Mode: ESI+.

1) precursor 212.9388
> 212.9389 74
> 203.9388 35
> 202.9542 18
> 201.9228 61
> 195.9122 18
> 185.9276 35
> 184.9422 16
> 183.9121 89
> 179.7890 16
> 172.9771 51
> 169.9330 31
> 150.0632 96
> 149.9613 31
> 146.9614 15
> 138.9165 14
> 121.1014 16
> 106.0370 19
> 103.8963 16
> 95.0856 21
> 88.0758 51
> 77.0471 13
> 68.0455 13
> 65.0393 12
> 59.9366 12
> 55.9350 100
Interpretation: Probably not a sample metabolite as such: iron adduct ion, FeC2H7NO5S+. RT = 530 s

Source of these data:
Organism or sample type: Mus musculus
Acquired on: Q Exactive
Method: C18 positive mode DDA Q Exactive
Data set: Maternal Infant Mouse Antibiotics
